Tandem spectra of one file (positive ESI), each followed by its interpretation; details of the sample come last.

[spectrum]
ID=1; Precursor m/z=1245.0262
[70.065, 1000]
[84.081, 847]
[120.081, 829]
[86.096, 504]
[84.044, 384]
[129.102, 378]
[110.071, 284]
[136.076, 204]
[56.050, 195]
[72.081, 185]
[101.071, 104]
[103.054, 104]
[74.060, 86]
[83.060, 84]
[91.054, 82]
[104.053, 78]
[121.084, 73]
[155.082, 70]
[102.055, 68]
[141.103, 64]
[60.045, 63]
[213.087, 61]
Fragments with one fitting formula: 155.082 C7H11N2O2+, 141.103 C7H13N2O+, 136.076 C8H10NO+, 129.102 C6H13N2O+, 110.071 C5H8N3+, 103.054 C8H7+, 102.055 C4H8NO2+, 101.071 C4H9N2O+, 91.054 C7H7+, 86.096 C5H12N+, 84.081 C5H10N+, 84.044 C4H6NO+, 83.060 C4H7N2+, 74.060 C3H8NO+, 72.081 C4H10N+, 70.065 C4H8N+, 60.045 C2H6NO+, 56.050 C3H6N+. Commonly read as 136.076 (tyrosine immonium), 110.071 (histidine immonium), 86.096 (leucine or isoleucine immonium), though other structures fit. No confident formula. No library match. tR 5.3 min.

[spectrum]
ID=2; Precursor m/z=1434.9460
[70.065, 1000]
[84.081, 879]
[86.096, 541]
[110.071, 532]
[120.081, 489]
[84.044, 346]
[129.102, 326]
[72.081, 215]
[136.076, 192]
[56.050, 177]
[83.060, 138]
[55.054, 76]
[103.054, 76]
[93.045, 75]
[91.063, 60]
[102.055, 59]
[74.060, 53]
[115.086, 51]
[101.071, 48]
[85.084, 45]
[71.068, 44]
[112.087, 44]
Fragments with one fitting formula: 136.076 C8H10NO+, 129.102 C6H13N2O+, 115.086 C5H11N2O+, 110.071 C5H8N3+, 103.054 C8H7+, 102.055 C4H8NO2+, 93.045 C5H5N2+, 86.096 C5H12N+, 84.081 C5H10N+, 84.044 C4H6NO+, 83.060 C4H7N2+, 74.060 C3H8NO+, 72.081 C4H10N+, 70.065 C4H8N+, 56.050 C3H6N+, 55.054 C4H7+. Commonly read as 136.076 (tyrosine immonium), 110.071 (histidine immonium), 86.096 (leucine or isoleucine immonium), though other structures fit. No confident formula. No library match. tR 5.3 min.

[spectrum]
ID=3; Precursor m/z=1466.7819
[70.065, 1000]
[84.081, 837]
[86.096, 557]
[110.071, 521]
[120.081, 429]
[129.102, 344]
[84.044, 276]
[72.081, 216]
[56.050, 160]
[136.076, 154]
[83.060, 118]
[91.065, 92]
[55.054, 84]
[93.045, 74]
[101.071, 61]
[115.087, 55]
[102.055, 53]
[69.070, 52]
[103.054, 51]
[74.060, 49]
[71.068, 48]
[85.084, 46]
Fragments with one fitting formula: 136.076 C8H10NO+, 129.102 C6H13N2O+, 115.087 C5H11N2O+, 110.071 C5H8N3+, 103.054 C8H7+, 102.055 C4H8NO2+, 101.071 C4H9N2O+, 93.045 C5H5N2+, 86.096 C5H12N+, 84.081 C5H10N+, 84.044 C4H6NO+, 83.060 C4H7N2+, 72.081 C4H10N+, 70.065 C4H8N+, 69.070 C5H9+, 56.050 C3H6N+, 55.054 C4H7+. Commonly read as 136.076 (tyrosine immonium), 110.071 (histidine immonium), 86.096 (leucine or isoleucine immonium), though other structures fit. No confident formula. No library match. tR 5.3 min.

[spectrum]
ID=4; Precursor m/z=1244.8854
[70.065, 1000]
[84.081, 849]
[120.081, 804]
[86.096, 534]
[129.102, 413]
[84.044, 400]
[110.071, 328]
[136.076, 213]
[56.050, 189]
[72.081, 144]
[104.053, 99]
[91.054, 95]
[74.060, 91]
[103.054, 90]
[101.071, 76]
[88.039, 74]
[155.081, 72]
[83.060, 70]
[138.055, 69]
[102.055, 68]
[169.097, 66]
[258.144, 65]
Fragments with one fitting formula: 169.097 C8H13N2O2+, 155.081 C7H11N2O2+, 138.055 C7H8NO2+, 136.076 C8H10NO+, 129.102 C6H13N2O+, 110.071 C5H8N3+, 103.054 C8H7+, 102.055 C4H8NO2+, 101.071 C4H9N2O+, 91.054 C7H7+, 88.039 C3H6NO2+, 86.096 C5H12N+, 84.081 C5H10N+, 84.044 C4H6NO+, 83.060 C4H7N2+, 74.060 C3H8NO+, 72.081 C4H10N+, 70.065 C4H8N+, 56.050 C3H6N+. Commonly read as 136.076 (tyrosine immonium), 110.071 (histidine immonium), 86.096 (leucine or isoleucine immonium), though other structures fit. No confident formula. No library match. tR 5.3 min.

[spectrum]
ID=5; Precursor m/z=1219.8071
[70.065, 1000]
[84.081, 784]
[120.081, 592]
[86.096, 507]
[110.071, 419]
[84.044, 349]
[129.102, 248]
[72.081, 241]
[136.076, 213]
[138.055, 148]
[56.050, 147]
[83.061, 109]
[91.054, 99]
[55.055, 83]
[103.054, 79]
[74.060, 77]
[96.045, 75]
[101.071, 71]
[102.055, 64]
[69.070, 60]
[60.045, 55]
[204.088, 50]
Fragments with one fitting formula: 138.055 C7H8NO2+, 136.076 C8H10NO+, 129.102 C6H13N2O+, 110.071 C5H8N3+, 103.054 C8H7+, 102.055 C4H8NO2+, 101.071 C4H9N2O+, 96.045 C5H6NO+, 91.054 C7H7+, 86.096 C5H12N+, 84.081 C5H10N+, 84.044 C4H6NO+, 83.061 C4H7N2+, 74.060 C3H8NO+, 72.081 C4H10N+, 70.065 C4H8N+, 69.070 C5H9+, 60.045 C2H6NO+, 56.050 C3H6N+, 55.055 C4H7+. Commonly read as 136.076 (tyrosine immonium), 110.071 (histidine immonium), 86.096 (leucine or isoleucine immonium), though other structures fit. No confident formula. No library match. tR 5.3 min.

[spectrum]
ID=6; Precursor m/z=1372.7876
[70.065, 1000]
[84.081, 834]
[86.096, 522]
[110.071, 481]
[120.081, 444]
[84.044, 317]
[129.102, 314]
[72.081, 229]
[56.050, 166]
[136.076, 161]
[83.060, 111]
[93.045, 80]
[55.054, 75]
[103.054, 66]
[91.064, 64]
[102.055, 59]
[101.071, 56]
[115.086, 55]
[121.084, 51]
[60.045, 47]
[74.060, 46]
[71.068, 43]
Fragments with one fitting formula: 136.076 C8H10NO+, 129.102 C6H13N2O+, 115.086 C5H11N2O+, 110.071 C5H8N3+, 103.054 C8H7+, 102.055 C4H8NO2+, 101.071 C4H9N2O+, 93.045 C5H5N2+, 86.096 C5H12N+, 84.081 C5H10N+, 84.044 C4H6NO+, 83.060 C4H7N2+, 72.081 C4H10N+, 70.065 C4H8N+, 56.050 C3H6N+, 55.054 C4H7+. Commonly read as 136.076 (tyrosine immonium), 110.071 (histidine immonium), 86.096 (leucine or isoleucine immonium), though other structures fit. No confident formula. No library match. tR 5.3 min.

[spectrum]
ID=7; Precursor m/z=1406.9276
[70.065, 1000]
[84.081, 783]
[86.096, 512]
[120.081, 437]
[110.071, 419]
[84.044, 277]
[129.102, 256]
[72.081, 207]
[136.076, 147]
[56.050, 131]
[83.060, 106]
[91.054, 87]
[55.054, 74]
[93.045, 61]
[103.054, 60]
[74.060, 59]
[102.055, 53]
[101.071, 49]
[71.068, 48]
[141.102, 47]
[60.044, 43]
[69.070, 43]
Fragments with one fitting formula: 136.076 C8H10NO+, 129.102 C6H13N2O+, 110.071 C5H8N3+, 103.054 C8H7+, 102.055 C4H8NO2+, 93.045 C5H5N2+, 91.054 C7H7+, 86.096 C5H12N+, 84.081 C5H10N+, 84.044 C4H6NO+, 83.060 C4H7N2+, 74.060 C3H8NO+, 72.081 C4H10N+, 70.065 C4H8N+, 56.050 C3H6N+, 55.054 C4H7+. Commonly read as 110.071 (histidine immonium), 86.096 (leucine or isoleucine immonium), 84.081 (lysine or pipecolate immonium), though other structures fit. No confident formula. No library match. tR 5.3 min.

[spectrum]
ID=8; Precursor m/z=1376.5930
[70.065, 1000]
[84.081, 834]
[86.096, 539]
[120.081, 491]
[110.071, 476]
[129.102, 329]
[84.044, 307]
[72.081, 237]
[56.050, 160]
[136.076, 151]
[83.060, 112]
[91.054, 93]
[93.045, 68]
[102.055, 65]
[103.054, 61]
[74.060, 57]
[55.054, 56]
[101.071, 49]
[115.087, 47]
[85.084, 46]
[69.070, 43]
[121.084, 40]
Fragments with one fitting formula: 136.076 C8H10NO+, 129.102 C6H13N2O+, 110.071 C5H8N3+, 103.054 C8H7+, 102.055 C4H8NO2+, 93.045 C5H5N2+, 91.054 C7H7+, 86.096 C5H12N+, 84.081 C5H10N+, 84.044 C4H6NO+, 83.060 C4H7N2+, 74.060 C3H8NO+, 72.081 C4H10N+, 70.065 C4H8N+, 56.050 C3H6N+, 55.054 C4H7+. Commonly read as 136.076 (tyrosine immonium), 110.071 (histidine immonium), 86.096 (leucine or isoleucine immonium), though other structures fit. No confident formula. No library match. tR 5.3 min.

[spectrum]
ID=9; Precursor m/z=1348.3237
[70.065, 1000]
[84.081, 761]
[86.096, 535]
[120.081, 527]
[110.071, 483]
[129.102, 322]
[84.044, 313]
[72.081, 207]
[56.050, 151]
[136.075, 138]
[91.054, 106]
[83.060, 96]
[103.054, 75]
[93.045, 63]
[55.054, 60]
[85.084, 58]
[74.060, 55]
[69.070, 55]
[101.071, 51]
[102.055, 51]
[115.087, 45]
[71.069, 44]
Fragments with one fitting formula: 136.075 C8H10NO+, 129.102 C6H13N2O+, 110.071 C5H8N3+, 103.054 C8H7+, 102.055 C4H8NO2+, 101.071 C4H9N2O+, 93.045 C5H5N2+, 91.054 C7H7+, 86.096 C5H12N+, 84.081 C5H10N+, 84.044 C4H6NO+, 83.060 C4H7N2+, 74.060 C3H8NO+, 72.081 C4H10N+, 70.065 C4H8N+, 69.070 C5H9+, 56.050 C3H6N+, 55.054 C4H7+. Commonly read as 110.071 (histidine immonium), 86.096 (leucine or isoleucine immonium), 84.081 (lysine or pipecolate immonium), though other structures fit. No confident formula. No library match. tR 5.3 min.

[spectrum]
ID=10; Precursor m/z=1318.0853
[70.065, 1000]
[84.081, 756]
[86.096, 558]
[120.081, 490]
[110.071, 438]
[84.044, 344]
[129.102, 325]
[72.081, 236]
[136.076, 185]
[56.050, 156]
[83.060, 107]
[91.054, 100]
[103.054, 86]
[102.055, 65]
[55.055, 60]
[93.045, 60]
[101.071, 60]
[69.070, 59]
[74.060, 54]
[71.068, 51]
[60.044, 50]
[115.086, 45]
Fragments with one fitting formula: 136.076 C8H10NO+, 129.102 C6H13N2O+, 110.071 C5H8N3+, 103.054 C8H7+, 102.055 C4H8NO2+, 101.071 C4H9N2O+, 93.045 C5H5N2+, 91.054 C7H7+, 86.096 C5H12N+, 84.081 C5H10N+, 84.044 C4H6NO+, 83.060 C4H7N2+, 74.060 C3H8NO+, 72.081 C4H10N+, 70.065 C4H8N+, 69.070 C5H9+, 56.050 C3H6N+, 55.055 C4H7+. Commonly read as 136.076 (tyrosine immonium), 110.071 (histidine immonium), 86.096 (leucine or isoleucine immonium), though other structures fit. No confident formula. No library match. tR 5.3 min.

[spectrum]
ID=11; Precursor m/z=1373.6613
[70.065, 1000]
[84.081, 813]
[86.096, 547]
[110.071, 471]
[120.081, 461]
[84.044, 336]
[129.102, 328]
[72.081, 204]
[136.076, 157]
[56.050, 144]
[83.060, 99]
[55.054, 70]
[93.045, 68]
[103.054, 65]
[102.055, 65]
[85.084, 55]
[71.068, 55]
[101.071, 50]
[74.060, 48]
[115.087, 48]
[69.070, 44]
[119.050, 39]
Fragments with one fitting formula: 136.076 C8H10NO+, 129.102 C6H13N2O+, 110.071 C5H8N3+, 103.054 C8H7+, 102.055 C4H8NO2+, 101.071 C4H9N2O+, 93.045 C5H5N2+, 86.096 C5H12N+, 84.081 C5H10N+, 84.044 C4H6NO+, 83.060 C4H7N2+, 72.081 C4H10N+, 70.065 C4H8N+, 56.050 C3H6N+, 55.054 C4H7+. Commonly read as 136.076 (tyrosine immonium), 110.071 (histidine immonium), 86.096 (leucine or isoleucine immonium), though other structures fit. No confident formula. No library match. tR 5.3 min.

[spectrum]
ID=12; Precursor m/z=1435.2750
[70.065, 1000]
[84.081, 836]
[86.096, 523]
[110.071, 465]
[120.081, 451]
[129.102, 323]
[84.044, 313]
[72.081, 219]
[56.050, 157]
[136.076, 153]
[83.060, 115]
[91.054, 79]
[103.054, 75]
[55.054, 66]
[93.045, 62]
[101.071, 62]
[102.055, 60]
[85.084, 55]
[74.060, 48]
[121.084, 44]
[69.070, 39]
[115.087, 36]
Fragments with one fitting formula: 136.076 C8H10NO+, 129.102 C6H13N2O+, 110.071 C5H8N3+, 103.054 C8H7+, 102.055 C4H8NO2+, 101.071 C4H9N2O+, 93.045 C5H5N2+, 91.054 C7H7+, 86.096 C5H12N+, 84.081 C5H10N+, 84.044 C4H6NO+, 83.060 C4H7N2+, 72.081 C4H10N+, 70.065 C4H8N+, 56.050 C3H6N+, 55.054 C4H7+. Commonly read as 136.076 (tyrosine immonium), 110.071 (histidine immonium), 86.096 (leucine or isoleucine immonium), though other structures fit. No confident formula. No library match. tR 5.3 min.

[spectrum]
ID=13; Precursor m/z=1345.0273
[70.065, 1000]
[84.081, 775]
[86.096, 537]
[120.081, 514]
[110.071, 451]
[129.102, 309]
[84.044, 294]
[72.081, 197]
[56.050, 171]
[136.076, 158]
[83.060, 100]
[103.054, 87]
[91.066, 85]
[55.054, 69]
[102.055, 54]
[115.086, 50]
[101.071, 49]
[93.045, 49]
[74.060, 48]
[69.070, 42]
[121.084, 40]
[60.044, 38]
Fragments with one fitting formula: 136.076 C8H10NO+, 129.102 C6H13N2O+, 115.086 C5H11N2O+, 110.071 C5H8N3+, 103.054 C8H7+, 102.055 C4H8NO2+, 86.096 C5H12N+, 84.081 C5H10N+, 84.044 C4H6NO+, 83.060 C4H7N2+, 72.081 C4H10N+, 70.065 C4H8N+, 56.050 C3H6N+, 55.054 C4H7+. Commonly read as 136.076 (tyrosine immonium), 110.071 (histidine immonium), 86.096 (leucine or isoleucine immonium), though other structures fit. No confident formula. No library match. tR 5.3 min.

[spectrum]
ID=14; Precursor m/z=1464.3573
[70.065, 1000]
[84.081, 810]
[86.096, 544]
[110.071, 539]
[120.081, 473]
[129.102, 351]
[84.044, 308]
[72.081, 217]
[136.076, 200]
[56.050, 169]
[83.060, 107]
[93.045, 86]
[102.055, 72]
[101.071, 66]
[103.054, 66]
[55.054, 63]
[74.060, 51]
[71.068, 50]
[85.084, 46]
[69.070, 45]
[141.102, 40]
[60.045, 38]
Fragments with one fitting formula: 136.076 C8H10NO+, 129.102 C6H13N2O+, 110.071 C5H8N3+, 103.054 C8H7+, 102.055 C4H8NO2+, 101.071 C4H9N2O+, 93.045 C5H5N2+, 86.096 C5H12N+, 84.081 C5H10N+, 84.044 C4H6NO+, 83.060 C4H7N2+, 74.060 C3H8NO+, 72.081 C4H10N+, 70.065 C4H8N+, 56.050 C3H6N+, 55.054 C4H7+. Commonly read as 136.076 (tyrosine immonium), 110.071 (histidine immonium), 86.096 (leucine or isoleucine immonium), though other structures fit. No confident formula. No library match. tR 5.3 min.

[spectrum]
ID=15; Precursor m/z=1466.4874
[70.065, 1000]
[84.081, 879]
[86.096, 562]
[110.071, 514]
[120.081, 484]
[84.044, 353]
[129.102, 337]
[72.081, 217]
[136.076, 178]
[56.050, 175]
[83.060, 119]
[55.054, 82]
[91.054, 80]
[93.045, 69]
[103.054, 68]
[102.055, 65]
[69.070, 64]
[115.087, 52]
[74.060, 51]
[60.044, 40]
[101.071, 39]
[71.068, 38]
Fragments with one fitting formula: 136.076 C8H10NO+, 129.102 C6H13N2O+, 115.087 C5H11N2O+, 110.071 C5H8N3+, 103.054 C8H7+, 102.055 C4H8NO2+, 93.045 C5H5N2+, 91.054 C7H7+, 86.096 C5H12N+, 84.081 C5H10N+, 84.044 C4H6NO+, 83.060 C4H7N2+, 74.060 C3H8NO+, 72.081 C4H10N+, 70.065 C4H8N+, 69.070 C5H9+, 56.050 C3H6N+, 55.054 C4H7+. Commonly read as 136.076 (tyrosine immonium), 110.071 (histidine immonium), 86.096 (leucine or isoleucine immonium), though other structures fit. No confident formula. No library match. tR 5.3 min.

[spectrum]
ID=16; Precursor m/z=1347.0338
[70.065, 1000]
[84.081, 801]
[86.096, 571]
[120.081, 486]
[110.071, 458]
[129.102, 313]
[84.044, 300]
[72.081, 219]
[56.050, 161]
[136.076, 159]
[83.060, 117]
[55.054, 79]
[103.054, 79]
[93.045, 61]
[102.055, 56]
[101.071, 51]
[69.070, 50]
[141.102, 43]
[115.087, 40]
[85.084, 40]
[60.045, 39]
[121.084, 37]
Fragments with one fitting formula: 136.076 C8H10NO+, 129.102 C6H13N2O+, 110.071 C5H8N3+, 103.054 C8H7+, 102.055 C4H8NO2+, 101.071 C4H9N2O+, 93.045 C5H5N2+, 86.096 C5H12N+, 84.081 C5H10N+, 84.044 C4H6NO+, 83.060 C4H7N2+, 72.081 C4H10N+, 70.065 C4H8N+, 56.050 C3H6N+, 55.054 C4H7+. Commonly read as 136.076 (tyrosine immonium), 110.071 (histidine immonium), 86.096 (leucine or isoleucine immonium), though other structures fit. No confident formula. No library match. tR 5.3 min.

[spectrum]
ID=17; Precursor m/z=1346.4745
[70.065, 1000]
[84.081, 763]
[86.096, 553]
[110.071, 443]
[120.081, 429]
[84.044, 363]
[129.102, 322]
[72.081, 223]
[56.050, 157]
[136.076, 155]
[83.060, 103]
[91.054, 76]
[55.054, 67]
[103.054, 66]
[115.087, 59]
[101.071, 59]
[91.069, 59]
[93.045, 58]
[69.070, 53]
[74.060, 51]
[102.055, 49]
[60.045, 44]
Fragments with one fitting formula: 136.076 C8H10NO+, 129.102 C6H13N2O+, 115.087 C5H11N2O+, 110.071 C5H8N3+, 103.054 C8H7+, 101.071 C4H9N2O+, 93.045 C5H5N2+, 91.054 C7H7+, 86.096 C5H12N+, 84.081 C5H10N+, 84.044 C4H6NO+, 83.060 C4H7N2+, 74.060 C3H8NO+, 72.081 C4H10N+, 70.065 C4H8N+, 69.070 C5H9+, 56.050 C3H6N+, 55.054 C4H7+. Commonly read as 136.076 (tyrosine immonium), 110.071 (histidine immonium), 86.096 (leucine or isoleucine immonium), though other structures fit. No confident formula. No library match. tR 5.3 min.

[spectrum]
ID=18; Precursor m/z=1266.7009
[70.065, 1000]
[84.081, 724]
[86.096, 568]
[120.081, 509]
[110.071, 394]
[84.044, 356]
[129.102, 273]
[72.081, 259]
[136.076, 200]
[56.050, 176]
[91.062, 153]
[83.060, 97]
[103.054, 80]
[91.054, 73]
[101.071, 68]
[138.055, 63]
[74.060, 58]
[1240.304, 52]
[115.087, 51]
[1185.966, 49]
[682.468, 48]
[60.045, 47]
Fragments with one fitting formula: 138.055 C7H8NO2+, 136.076 C8H10NO+, 129.102 C6H13N2O+, 115.087 C5H11N2O+, 110.071 C5H8N3+, 103.054 C8H7+, 101.071 C4H9N2O+, 91.054 C7H7+, 86.096 C5H12N+, 84.081 C5H10N+, 84.044 C4H6NO+, 83.060 C4H7N2+, 74.060 C3H8NO+, 72.081 C4H10N+, 70.065 C4H8N+, 56.050 C3H6N+. Commonly read as 136.076 (tyrosine immonium), 110.071 (histidine immonium), 86.096 (leucine or isoleucine immonium), though other structures fit. No confident formula. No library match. tR 5.3 min.

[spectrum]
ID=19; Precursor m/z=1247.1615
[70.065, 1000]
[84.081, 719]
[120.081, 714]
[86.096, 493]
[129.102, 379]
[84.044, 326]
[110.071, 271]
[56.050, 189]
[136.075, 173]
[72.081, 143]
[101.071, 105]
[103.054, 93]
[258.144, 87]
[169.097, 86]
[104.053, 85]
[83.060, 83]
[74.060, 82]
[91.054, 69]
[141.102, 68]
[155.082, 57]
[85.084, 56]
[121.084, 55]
Fragments with one fitting formula: 169.097 C8H13N2O2+, 155.082 C7H11N2O2+, 141.102 C7H13N2O+, 136.075 C8H10NO+, 129.102 C6H13N2O+, 110.071 C5H8N3+, 103.054 C8H7+, 101.071 C4H9N2O+, 91.054 C7H7+, 86.096 C5H12N+, 84.081 C5H10N+, 84.044 C4H6NO+, 83.060 C4H7N2+, 74.060 C3H8NO+, 72.081 C4H10N+, 70.065 C4H8N+, 56.050 C3H6N+. Commonly read as 136.075 (tyrosine immonium), 110.071 (histidine immonium), 86.096 (leucine or isoleucine immonium), though other structures fit. No confident formula. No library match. tR 5.3 min.

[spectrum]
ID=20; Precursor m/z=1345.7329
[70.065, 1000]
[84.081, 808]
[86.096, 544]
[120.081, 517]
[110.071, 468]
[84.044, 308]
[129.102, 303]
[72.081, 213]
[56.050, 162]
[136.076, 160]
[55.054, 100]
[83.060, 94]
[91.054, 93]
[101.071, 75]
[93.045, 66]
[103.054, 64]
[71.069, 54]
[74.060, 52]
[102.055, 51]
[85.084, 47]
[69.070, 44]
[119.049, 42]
Fragments with one fitting formula: 136.076 C8H10NO+, 129.102 C6H13N2O+, 110.071 C5H8N3+, 103.054 C8H7+, 102.055 C4H8NO2+, 101.071 C4H9N2O+, 93.045 C5H5N2+, 91.054 C7H7+, 86.096 C5H12N+, 84.081 C5H10N+, 84.044 C4H6NO+, 83.060 C4H7N2+, 74.060 C3H8NO+, 72.081 C4H10N+, 70.065 C4H8N+, 56.050 C3H6N+, 55.054 C4H7+. Commonly read as 136.076 (tyrosine immonium), 110.071 (histidine immonium), 86.096 (leucine or isoleucine immonium), though other structures fit. No confident formula. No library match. tR 5.3 min.

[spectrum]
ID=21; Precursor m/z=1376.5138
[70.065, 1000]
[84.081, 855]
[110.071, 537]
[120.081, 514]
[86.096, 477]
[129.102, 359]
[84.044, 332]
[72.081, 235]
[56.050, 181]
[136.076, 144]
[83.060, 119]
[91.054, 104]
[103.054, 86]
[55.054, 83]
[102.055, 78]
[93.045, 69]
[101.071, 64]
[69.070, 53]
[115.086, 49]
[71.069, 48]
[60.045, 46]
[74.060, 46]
Fragments with one fitting formula: 136.076 C8H10NO+, 129.102 C6H13N2O+, 110.071 C5H8N3+, 103.054 C8H7+, 102.055 C4H8NO2+, 101.071 C4H9N2O+, 93.045 C5H5N2+, 91.054 C7H7+, 86.096 C5H12N+, 84.081 C5H10N+, 84.044 C4H6NO+, 83.060 C4H7N2+, 72.081 C4H10N+, 70.065 C4H8N+, 69.070 C5H9+, 56.050 C3H6N+, 55.054 C4H7+. Commonly read as 110.071 (histidine immonium), 86.096 (leucine or isoleucine immonium), 84.081 (lysine or pipecolate immonium), though other structures fit. No confident formula. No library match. tR 5.3 min.

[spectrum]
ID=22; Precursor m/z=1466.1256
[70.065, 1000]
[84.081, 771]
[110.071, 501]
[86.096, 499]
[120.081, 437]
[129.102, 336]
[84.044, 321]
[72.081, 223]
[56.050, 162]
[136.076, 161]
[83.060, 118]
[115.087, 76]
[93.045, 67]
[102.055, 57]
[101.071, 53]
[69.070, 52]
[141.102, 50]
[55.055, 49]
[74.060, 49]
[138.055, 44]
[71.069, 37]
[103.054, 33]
Fragments with one fitting formula: 136.076 C8H10NO+, 129.102 C6H13N2O+, 115.087 C5H11N2O+, 110.071 C5H8N3+, 102.055 C4H8NO2+, 101.071 C4H9N2O+, 93.045 C5H5N2+, 86.096 C5H12N+, 84.081 C5H10N+, 84.044 C4H6NO+, 83.060 C4H7N2+, 72.081 C4H10N+, 70.065 C4H8N+, 69.070 C5H9+, 56.050 C3H6N+. Commonly read as 136.076 (tyrosine immonium), 110.071 (histidine immonium), 86.096 (leucine or isoleucine immonium), though other structures fit. No confident formula. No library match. tR 5.3 min.

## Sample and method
Sample origin: Mus musculus
Acquired on: Q Exactive
This injection: material: blood serum; extract: 70% methanol; genotype: wild type
Data set: BAAT knockout mouse metabolome
